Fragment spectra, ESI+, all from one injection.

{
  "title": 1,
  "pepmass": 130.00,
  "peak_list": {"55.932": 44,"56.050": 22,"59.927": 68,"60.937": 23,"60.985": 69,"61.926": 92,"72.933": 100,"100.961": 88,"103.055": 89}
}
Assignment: Reads as inorganic or metal-containing ion. Observed at 657 s.

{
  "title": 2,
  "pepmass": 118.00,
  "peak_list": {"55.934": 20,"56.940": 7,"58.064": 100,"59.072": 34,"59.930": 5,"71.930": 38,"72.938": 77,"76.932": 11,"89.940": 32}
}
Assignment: Reads as inorganic or metal-containing ion. Observed at 659 s.

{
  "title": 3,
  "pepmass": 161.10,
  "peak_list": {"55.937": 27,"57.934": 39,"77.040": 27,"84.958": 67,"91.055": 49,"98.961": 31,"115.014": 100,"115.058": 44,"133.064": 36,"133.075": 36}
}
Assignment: Reads as inorganic or metal-containing ion. This scan alone may not settle the call. Observed at 659 s.

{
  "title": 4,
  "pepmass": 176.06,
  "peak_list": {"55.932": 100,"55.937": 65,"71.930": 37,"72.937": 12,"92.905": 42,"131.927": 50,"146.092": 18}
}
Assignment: Reads as inorganic or metal-containing ion. This scan alone may not settle the call. Observed at 658 s.

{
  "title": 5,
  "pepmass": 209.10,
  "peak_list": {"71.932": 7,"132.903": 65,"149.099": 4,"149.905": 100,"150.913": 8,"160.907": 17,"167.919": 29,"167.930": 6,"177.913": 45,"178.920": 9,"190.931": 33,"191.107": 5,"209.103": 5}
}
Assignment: Reads as inorganic or metal-containing ion. Observed at 657 s.

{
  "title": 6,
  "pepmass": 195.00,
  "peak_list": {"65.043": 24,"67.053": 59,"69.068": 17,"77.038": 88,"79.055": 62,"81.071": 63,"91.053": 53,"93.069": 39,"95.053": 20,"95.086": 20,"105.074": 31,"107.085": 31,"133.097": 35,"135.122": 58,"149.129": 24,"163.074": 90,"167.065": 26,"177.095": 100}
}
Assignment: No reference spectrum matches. No confident formula. Observed at 657 s.

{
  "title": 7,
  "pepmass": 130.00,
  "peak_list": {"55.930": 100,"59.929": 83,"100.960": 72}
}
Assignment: Reads as inorganic or metal-containing ion. This scan alone may not settle the call. Observed at 660 s.

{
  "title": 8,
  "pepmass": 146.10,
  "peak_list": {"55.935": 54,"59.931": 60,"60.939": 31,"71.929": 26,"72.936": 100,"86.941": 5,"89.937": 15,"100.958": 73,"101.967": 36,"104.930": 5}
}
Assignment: Reads as inorganic or metal-containing ion. Observed at 656 s.

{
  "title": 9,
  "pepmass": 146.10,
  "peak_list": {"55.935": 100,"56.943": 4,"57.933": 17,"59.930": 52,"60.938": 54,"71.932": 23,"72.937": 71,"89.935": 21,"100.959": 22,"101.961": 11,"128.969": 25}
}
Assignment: Reads as inorganic or metal-containing ion. Observed at 659 s.

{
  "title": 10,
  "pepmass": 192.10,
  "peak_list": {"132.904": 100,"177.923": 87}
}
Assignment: Reads as inorganic or metal-containing ion. This scan alone may not settle the call. Observed at 656 s.

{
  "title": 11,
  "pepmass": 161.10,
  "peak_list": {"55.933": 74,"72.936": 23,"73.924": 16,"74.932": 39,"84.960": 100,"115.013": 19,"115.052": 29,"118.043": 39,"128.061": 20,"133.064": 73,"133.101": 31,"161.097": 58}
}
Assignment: Reads as inorganic or metal-containing ion. This scan alone may not settle the call. Observed at 657 s.

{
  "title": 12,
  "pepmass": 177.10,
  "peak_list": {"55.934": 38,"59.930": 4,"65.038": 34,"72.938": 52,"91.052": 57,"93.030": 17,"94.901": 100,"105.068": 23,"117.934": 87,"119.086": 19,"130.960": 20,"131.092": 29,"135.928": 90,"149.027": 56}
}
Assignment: Reads as inorganic or metal-containing ion. This scan alone may not settle the call. Observed at 657 s.

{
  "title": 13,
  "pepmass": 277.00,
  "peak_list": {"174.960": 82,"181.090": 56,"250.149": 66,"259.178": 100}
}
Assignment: Reads as inorganic or metal-containing ion. This scan alone may not settle the call. Observed at 657 s.

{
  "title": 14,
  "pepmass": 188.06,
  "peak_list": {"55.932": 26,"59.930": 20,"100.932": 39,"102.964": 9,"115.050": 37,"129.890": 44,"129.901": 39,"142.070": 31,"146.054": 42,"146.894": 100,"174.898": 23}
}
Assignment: Reads as inorganic or metal-containing ion. This scan alone may not settle the call. Observed at 658 s.

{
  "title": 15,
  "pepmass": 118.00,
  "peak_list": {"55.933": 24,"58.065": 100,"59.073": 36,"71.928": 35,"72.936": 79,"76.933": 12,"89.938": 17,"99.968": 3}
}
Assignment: Reads as inorganic or metal-containing ion. Observed at 657 s.

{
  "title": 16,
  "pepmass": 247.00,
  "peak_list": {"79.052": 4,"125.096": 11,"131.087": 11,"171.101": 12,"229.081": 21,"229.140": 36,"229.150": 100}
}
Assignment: Reads as inorganic or metal-containing ion. This scan alone may not settle the call. Observed at 660 s.

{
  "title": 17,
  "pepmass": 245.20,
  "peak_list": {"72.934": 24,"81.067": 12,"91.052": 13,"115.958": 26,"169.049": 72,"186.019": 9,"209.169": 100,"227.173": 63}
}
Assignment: Reads as inorganic or metal-containing ion. This scan alone may not settle the call. Observed at 657 s.

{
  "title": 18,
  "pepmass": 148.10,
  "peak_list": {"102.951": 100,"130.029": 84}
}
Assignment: Reads as inorganic or metal-containing ion. This scan alone may not settle the call. Observed at 656 s.

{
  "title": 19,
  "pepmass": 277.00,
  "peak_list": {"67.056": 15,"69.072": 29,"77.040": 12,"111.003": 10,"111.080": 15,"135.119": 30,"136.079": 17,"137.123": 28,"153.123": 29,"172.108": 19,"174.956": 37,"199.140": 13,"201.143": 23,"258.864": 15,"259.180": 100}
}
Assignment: Reads as inorganic or metal-containing ion. This scan alone may not settle the call. Observed at 660 s.

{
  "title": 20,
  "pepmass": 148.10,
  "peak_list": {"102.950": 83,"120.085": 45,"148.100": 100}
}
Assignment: Reads as inorganic or metal-containing ion. This scan alone may not settle the call. Observed at 659 s.

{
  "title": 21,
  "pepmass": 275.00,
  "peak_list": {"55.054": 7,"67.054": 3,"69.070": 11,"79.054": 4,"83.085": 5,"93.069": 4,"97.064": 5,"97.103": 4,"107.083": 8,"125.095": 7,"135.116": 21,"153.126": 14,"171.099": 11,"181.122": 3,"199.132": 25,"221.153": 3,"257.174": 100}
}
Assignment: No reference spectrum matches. No confident formula. Small ions: 69.070 C5H9+, 55.054 C4H7+. Observed at 658 s.

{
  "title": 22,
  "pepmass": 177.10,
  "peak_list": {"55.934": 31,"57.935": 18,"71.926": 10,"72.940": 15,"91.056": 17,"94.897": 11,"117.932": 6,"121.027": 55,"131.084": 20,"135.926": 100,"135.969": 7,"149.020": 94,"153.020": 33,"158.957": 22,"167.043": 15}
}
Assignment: Reads as inorganic or metal-containing ion. This scan alone may not settle the call. Observed at 659 s.

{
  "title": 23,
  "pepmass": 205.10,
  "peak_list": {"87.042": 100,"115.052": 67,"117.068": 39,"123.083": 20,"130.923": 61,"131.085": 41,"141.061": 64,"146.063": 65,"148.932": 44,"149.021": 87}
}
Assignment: Reads as inorganic or metal-containing ion. This scan alone may not settle the call. Observed at 657 s.

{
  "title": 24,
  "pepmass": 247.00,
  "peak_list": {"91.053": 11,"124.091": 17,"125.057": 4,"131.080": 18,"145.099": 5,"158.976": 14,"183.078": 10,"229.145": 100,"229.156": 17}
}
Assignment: Reads as inorganic or metal-containing ion. This scan alone may not settle the call. Observed at 658 s.

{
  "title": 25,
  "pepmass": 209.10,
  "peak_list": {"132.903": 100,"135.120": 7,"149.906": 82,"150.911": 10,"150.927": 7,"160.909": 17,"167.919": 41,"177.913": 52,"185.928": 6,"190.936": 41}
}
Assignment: Reads as inorganic or metal-containing ion. Observed at 660 s.

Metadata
Organism or sample type: Mus musculus
Acquired on: ABI Sciex 5600 TripleTOF
Study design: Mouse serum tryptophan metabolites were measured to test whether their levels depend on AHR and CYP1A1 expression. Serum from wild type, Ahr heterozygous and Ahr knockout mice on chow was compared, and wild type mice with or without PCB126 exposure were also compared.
This injection: material: serum; genotype: Ahr heterozygous (Ahr+/-); treatment: none (chow diet); chromatography: Reversed phase; ACQUITY UPLC BEH C18 (100 x 2.1mm,1.7um)
Project: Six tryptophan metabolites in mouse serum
